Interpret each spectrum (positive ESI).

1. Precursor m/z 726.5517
[107.0871,11] | [109.0999,12] | [117.0737,8] | [119.0846,14] | [121.1015,12] C9H13+ | [131.0851,17] C10H11+ | [133.1017,16] C10H13+ | [135.1206,14] | [137.1359,7] | [139.1092,7] |
[145.1014,22] C11H13+ | [147.1156,7] | [159.1183,19] | [173.1281,11] | [184.0801,16] | [191.1789,27] C14H23+ | [193.1969,27] | [229.1939,8] | [245.2286,22] | [247.2362,7] |
[257.2265,66] C19H29+ | [259.2462,7] | [262.2514,9] | [272.2571,25] | [274.2542,100] C19H32N+ | [275.2413,45] | [276.2324,11] C18H30NO+ | [290.2503,7] | [292.2639,37] C19H34NO+ | [293.2615,9] |
[528.4781,20] C35H62NO2+ | [529.4786,8] | [530.4966,12] C35H64NO2+ | [546.4901,9] C35H64NO3+ | [547.4966,8] | [724.6118,9]
Best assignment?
Likely formula C41H75NO9 ([M+H]+, ion C41H76NO9+). Observed at 8.1 min.

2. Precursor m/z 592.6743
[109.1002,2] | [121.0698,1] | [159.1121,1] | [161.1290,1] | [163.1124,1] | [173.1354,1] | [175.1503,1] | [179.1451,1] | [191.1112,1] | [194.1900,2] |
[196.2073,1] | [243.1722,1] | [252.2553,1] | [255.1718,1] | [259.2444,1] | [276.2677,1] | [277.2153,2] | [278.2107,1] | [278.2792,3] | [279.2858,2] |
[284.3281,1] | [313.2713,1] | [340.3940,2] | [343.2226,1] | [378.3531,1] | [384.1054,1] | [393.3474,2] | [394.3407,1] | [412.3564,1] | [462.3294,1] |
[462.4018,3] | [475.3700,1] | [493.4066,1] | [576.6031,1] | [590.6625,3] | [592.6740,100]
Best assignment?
Composition C41H86N+; not identified further. A better scan would help confirm this. Observed at 7.5 min.

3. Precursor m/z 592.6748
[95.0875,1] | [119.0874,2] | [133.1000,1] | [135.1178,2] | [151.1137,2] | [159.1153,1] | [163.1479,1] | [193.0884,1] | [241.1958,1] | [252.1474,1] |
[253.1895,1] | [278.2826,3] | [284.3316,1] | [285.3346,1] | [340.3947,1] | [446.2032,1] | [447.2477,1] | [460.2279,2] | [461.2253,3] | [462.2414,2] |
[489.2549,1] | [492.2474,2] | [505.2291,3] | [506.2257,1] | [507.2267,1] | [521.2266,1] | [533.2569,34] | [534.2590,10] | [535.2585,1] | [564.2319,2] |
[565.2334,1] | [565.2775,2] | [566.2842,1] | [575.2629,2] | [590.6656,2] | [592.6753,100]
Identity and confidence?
Composition C41H86N+; not identified further. A better scan would help confirm this. Observed at 7.6 min.

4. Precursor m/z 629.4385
[135.1187,1] | [195.0998,3] | [206.1216,1] | [207.0989,3] | [221.1158,2] | [235.1304,2] | [247.1283,2] | [263.1259,1] | [275.1235,1] | [284.2932,5] |
[311.1985,2] | [315.1943,2] | [317.2079,21] C18H30NaO3+ | [318.2098,4] | [319.2210,6] | [327.2281,4] | [331.1883,2] | [333.2050,9] | [334.2042,2] | [335.2181,100] C18H32NaO4+ |
[336.2212,20] | [337.2311,3] | [349.1900,1] | [351.2139,3] | [457.3130,2] | [501.3255,2] | [502.3264,2] | [503.3443,1] | [529.3521,2] | [541.3492,3] |
[542.3740,2] | [609.4146,1] | [611.4330,2] | [612.4281,1] | [627.4238,4] | [629.4382,83] C36H62NaO7+ (precursor)
What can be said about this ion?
Likely formula C36H62O7 ([M+Na]+, ion C36H62NaO7+). Observed at 7.8 min.

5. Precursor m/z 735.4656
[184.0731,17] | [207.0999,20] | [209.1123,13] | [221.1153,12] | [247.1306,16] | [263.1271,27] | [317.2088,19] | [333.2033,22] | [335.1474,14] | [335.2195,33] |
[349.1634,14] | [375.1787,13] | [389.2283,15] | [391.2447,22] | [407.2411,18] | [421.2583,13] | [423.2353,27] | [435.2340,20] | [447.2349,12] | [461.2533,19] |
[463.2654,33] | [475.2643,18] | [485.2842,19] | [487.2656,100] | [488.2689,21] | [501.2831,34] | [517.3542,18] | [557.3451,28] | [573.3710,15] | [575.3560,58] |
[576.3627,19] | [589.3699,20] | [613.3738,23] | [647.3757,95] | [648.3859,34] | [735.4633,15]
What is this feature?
Ranked ion formulas (unconfirmed): C39H68NaO11+ (96% of fragment height). Observed at 7.4 min.

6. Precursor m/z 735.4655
[184.0734,27] C9H12O4+• | [207.0985,18] C10H16NaO3+ | [209.1139,25] | [221.1149,22] C11H18NaO3+ | [223.1300,21] C11H20NaO3+ | [263.1249,15] C13H20NaO4+ | [303.1576,19] C16H24NaO4+ | [317.2068,16] | [333.2029,41] C18H30NaO4+ | [335.1431,19] C25H19O+ |
[335.2179,30] C18H32NaO4+ | [389.2246,16] | [391.2463,18] | [445.2543,24] C24H38NaO6+ | [446.2592,17] | [447.2376,14] C23H36NaO7+ | [461.2541,18] C24H38NaO7+ | [463.2657,51] C24H40NaO7+ | [475.2628,20] | [477.2700,14] |
[487.2668,77] C26H40NaO7+ | [488.2711,23] | [501.2825,34] C27H42NaO7+ | [502.2828,16] | [517.3466,25] | [557.3425,20] | [559.2870,18] | [575.3540,39] C31H52NaO8+ | [576.3591,17] | [589.3687,20] C32H54NaO8+ |
[613.3687,25] | [614.3722,14] | [647.3761,100] C34H56NaO10+ | [648.3779,29] | [701.4581,14] | [735.4618,17] C39H68NaO11+ (precursor)
What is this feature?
Tentative composition C39H68NaO11+. Observed at 7.3 min.

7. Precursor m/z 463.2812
[100.1136,1] | [111.0074,1] | [111.1172,1] | [115.0751,1] | [129.0695,1] | [131.0455,1] | [132.0533,1] | [137.0596,1] | [147.1131,1] | [157.1039,1] |
[167.0692,1] | [196.1403,1] | [197.1312,1] | [201.0823,1] | [221.0821,1] | [239.1793,1] | [253.1851,1] | [355.2229,41] C21H32NaO3+ | [356.1837,1] | [356.2280,8] |
[357.2097,1] | [373.2325,1] | [374.2339,1] | [396.2539,1] | [445.2913,1] | [445.3560,1] | [460.3471,1] | [463.2802,100] C28H40NaO4+ (precursor)
Annotation?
Likely formula C28H40O4 ([M+Na]+, ion C28H40NaO4+). Observed at 7.8 min.
Ranked candidates for C28H40O4 [M+Na]+: Jiangxienone, CC(C)C(C)C=CC(C)C1CCC2C(=CC(=O)OC3(C)CCC=CC3=O)C(=O)CCC21C (0.48); other (0.52)

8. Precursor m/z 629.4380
[95.0884,4] | [119.0900,2] | [124.0870,2] | [132.0886,2] | [133.1044,2] | [159.0644,2] | [159.1157,2] | [162.0980,2] | [165.0897,4] | [173.1324,3] |
[180.1064,3] | [191.1023,2] | [195.0945,3] | [207.1017,2] | [207.1383,2] | [221.1153,2] | [235.1219,2] | [235.1492,2] | [247.1334,4] | [269.1875,2] |
[315.1901,2] | [317.2079,17] C18H30NaO3+ | [318.2141,3] | [319.2240,6] C18H32NaO3+ | [329.1748,2] | [333.2046,12] | [335.2193,100] C18H32NaO4+ | [336.2208,27] | [337.2250,4] | [351.1851,2] |
[353.2338,2] | [455.2697,2] | [471.3468,2] | [611.3779,2] | [627.4239,3] | [629.4396,87] C36H62NaO7+ (precursor)
Identity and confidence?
Likely formula C36H62O7 ([M+Na]+, ion C36H62NaO7+). Observed at 7.7 min.

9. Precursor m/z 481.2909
[101.0615,1] | [109.0664,1] | [109.1003,1] | [146.1021,1] | [147.1165,1] | [149.0247,1] | [153.0871,1] | [159.1215,1] | [161.1325,1] | [166.0657,1] |
[173.1181,1] | [175.1471,1] | [177.0816,1] | [187.7729,1] | [207.1410,1] | [256.3003,1] | [283.1733,1] | [285.1454,1] | [293.2131,1] | [297.2185,1] |
[299.2368,1] | [334.7015,1] | [349.1955,1] | [349.8530,1] | [351.2077,1] | [355.2235,52] C21H32NaO3+ | [356.2282,16] | [357.2317,1] | [373.2321,3] | [396.2591,1] |
[397.2528,1] | [415.3513,1] | [437.2567,1] | [451.2794,1] | [451.3112,1] | [481.2904,100] C28H42NaO5+ (precursor)
Which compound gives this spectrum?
Likely formula C28H42O5 ([M+Na]+, ion C28H42NaO5+). A better scan would help confirm this. Observed at 7.3 min.
Ranked candidates for C28H42O5 [M+Na]+: Chaxine B, CC(C)C(C)C=CC(C)C1CCC2C(=CC(=O)OC3(C)CCC(O)CC3=O)C(=O)CCC21C (0.29); CC(C)C(C)C=CC(C)C1CCC2C(=CC(=O)OC3CCC(C)(O)C(=O)C3)C(=O)CCC21C (0.04); other (0.67)

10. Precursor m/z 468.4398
[102.0931,20] | [109.1037,1] | [123.1178,4] | [128.1069,2] | [184.1707,3] | [211.1468,1] | [267.2668,2] | [310.3105,1] | [311.2936,79] C20H39O2+ | [312.2973,22] |
[313.2976,2] | [328.3207,15] C20H42NO2+ | [329.3235,2] | [368.3508,100] C23H46NO2+ | [369.3548,23] | [370.3593,4] | [394.3688,2] | [412.3784,2] | [465.2986,3] | [466.2990,5] |
[468.4405,36] C29H58NO3+ (precursor)
Annotation?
[M+H]+ of C29H57NO3; a weak lead is CCCCCCCCCCCCCCCCCC(=O)OCCN1C(C)(C)CC(O)CC1(C)C or something close to it. Observed at 7.3 min.
Ranked candidates for C29H57NO3 [M+H]+: CCCCCCCCCCCCCCCCCC(=O)OCCN1C(C)(C)CC(O)CC1(C)C (0.63); other (0.37)

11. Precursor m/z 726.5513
[95.0868,6] | [107.0886,6] | [119.0849,6] C9H11+ | [123.1184,9] | [131.0862,16] C10H11+ | [132.0894,5] | [133.1025,8] | [135.1162,7] C10H15+ | [145.1028,25] | [149.1304,5] |
[159.1172,19] C12H15+ | [184.0747,8] | [193.1968,14] | [219.2117,5] C16H27+ | [231.2125,10] | [245.2260,42] C18H29+ | [246.2300,7] | [257.2266,59] C19H29+ | [258.2303,10] | [262.2537,5] C18H32N+ |
[272.2585,18] C16H34NO2+ | [274.2524,100] C19H32N+ | [275.2381,71] C19H31O+ | [276.2401,14] | [292.2628,24] C19H34NO+ | [293.2693,8] | [314.2701,5] C18H36NO3+ | [322.2722,6] | [336.2898,6] C21H38NO2+ | [352.2958,5] |
[528.4743,19] | [529.4812,8] C32H65O5+ | [530.4838,7] | [546.4855,22] | [547.4913,7] | [548.4894,5]
Annotation?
Likely formula C41H75NO9 ([M+H]+, ion C41H76NO9+). Observed at 8.0 min.

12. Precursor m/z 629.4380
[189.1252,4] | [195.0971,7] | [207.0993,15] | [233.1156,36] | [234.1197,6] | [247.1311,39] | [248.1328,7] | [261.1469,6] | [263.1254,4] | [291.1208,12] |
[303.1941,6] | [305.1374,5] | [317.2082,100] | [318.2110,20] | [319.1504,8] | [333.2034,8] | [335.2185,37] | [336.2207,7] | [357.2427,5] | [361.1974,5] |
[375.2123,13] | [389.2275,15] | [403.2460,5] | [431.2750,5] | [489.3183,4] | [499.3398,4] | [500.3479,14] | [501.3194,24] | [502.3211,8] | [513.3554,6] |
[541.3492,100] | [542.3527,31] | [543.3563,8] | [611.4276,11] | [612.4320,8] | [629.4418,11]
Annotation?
Neutral losses: H2O to 611.4276. Observed at 8.1 min.

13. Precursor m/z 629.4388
[147.1161,1] | [175.1105,1] | [195.1072,1] | [207.1034,1] | [221.1199,2] | [229.1504,1] | [247.1288,2] | [275.1344,1] | [291.2340,1] | [317.2091,18] C18H30NaO3+ |
[318.2086,3] | [319.2249,1] | [333.2026,4] C18H30NaO4+ | [334.2054,2] | [335.1509,1] | [335.2185,100] C18H32NaO4+ | [336.2213,18] | [337.2235,1] | [352.2300,1] | [389.2251,2] |
[457.3235,2] | [489.3262,1] | [501.3136,1] | [529.3599,2] | [530.3635,1] | [541.3505,2] | [611.4394,1] | [627.4202,3] | [629.4398,61] C36H62NaO7+ (precursor)
What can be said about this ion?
Likely formula C36H62O7 ([M+Na]+, ion C36H62NaO7+). Observed at 7.8 min.

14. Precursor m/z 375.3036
[157.1015,38] C12H13+ | [159.1183,6] | [169.1012,8] C13H13+ | [180.0949,5] | [181.0998,10] | [182.1113,7] | [183.1146,9] | [193.0990,10] | [194.1085,7] | [195.1177,36] C15H15+ |
[196.1233,10] | [197.1312,13] | [207.1159,17] | [208.1248,22] C16H16+• | [209.1325,53] C16H17+ | [210.1380,13] | [211.1487,22] C16H19+ | [219.1185,5] | [221.1335,20] C17H17+ | [222.1397,12] C17H18+• |
[223.1484,47] C17H19+ | [224.1537,5] | [233.1339,5] C18H17+ | [234.1405,20] C18H18+• | [235.1484,69] C18H19+ | [236.1565,17] C18H20+• | [248.1550,6] | [249.1632,94] C19H21+ | [250.1701,100] | [251.1780,52] |
[252.1798,12] | [261.1644,7] C20H21+ | [263.1808,5] C20H23+ | [291.2121,4] C22H27+ | [305.2259,4] C23H29+ | [375.3050,76] C28H39+ (precursor)
Identity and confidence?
Composition C28H39+; not identified further. A better scan would help confirm this. Observed at 8.0 min.

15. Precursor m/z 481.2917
[355.2230,56] C21H32NaO3+ | [356.2274,13] | [357.2271,1] | [373.2297,2] | [374.2378,1] | [481.2914,100] C28H42NaO5+ (precursor)
Annotation?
Likely formula C28H42O5 ([M+Na]+, ion C28H42NaO5+). Observed at 7.3 min.
Ranked candidates for C28H42O5 [M+Na]+: Chaxine B, CC(C)C(C)C=CC(C)C1CCC2C(=CC(=O)OC3(C)CCC(O)CC3=O)C(=O)CCC21C (0.30); CC(C)C(C)C=CC(C)C1CCC2C(=CC(=O)OC3CCC(C)(O)C(=O)C3)C(=O)CCC21C (0.03); other (0.67)

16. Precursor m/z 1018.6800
[121.1065,2] | [147.0618,2] | [175.1159,2] | [184.0797,2] | [189.0927,3] | [195.1355,2] C8H15N6+ | [224.1045,2] | [232.0591,2] | [241.1909,2] C13H25N2O2+ | [247.1973,2] |
[259.1690,3] C17H23O2+ | [267.1773,2] C8H23N6O4+ | [277.1820,2] C20H23N+• | [277.2264,2] | [295.1682,2] | [309.2138,2] C12H29N4O5+ | [318.2175,2] C18H28N3O2+ | [333.2003,2] | [367.1948,2] | [377.3140,3] C18H41N4O4+ |
[449.2739,2] | [491.3347,2] | [501.3611,2] | [513.3654,3] | [539.3260,3] | [547.2633,2] | [563.3354,2] | [575.3871,2] | [616.3084,2] | [655.4248,2] |
[744.4920,8] | [930.6217,2] C50H84N5O11+ | [931.6472,2] C50H87N6O10+ | [1015.6786,2] | [1015.7364,3] | [1018.6803,100] C53H92N7O12+ (precursor)
What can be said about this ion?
Likely Surfactin C, CC(C)CCCCCCCCCC1CC(O)=NC(CCC(=O)O)C(O)=NC(CC(C)C)C(O)=NC(CC(C)C)C(O)=NC(C(C)C)C(O)=NC(CC(=O)O)C(O)=NC(CC(C)C)C(O)=NC(CC(C)C)C(=O)O1 or a close isomer (C53H93N7O13, [M+H-H2O]+). A better scan would help confirm this. Observed at 7.6 min.
Ranked candidates for C53H93N7O13 [M+H-H2O]+: Surfactin C, CC(C)CCCCCCCCCC1CC(O)=NC(CCC(=O)O)C(O)=NC(CC(C)C)C(O)=NC(CC(C)C)C(O)=NC(C(C)C)C(O)=NC(CC(=O)O)C(O)=NC(CC(C)C)C(O)=NC(CC(C)C)C(=O)O1 (0.20); other (0.80)

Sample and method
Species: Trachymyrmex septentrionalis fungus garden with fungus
Mass spectrometer: maXis
Study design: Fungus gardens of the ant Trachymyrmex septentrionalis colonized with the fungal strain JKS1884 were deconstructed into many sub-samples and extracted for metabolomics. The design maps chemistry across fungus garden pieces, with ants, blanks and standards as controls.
This injection: material: fungus garden; method: C18 reverse phase, ESI positive, maXis Q-TOF; extract: dichloromethane-methanol 2:1; strain: JKS1884
Dataset: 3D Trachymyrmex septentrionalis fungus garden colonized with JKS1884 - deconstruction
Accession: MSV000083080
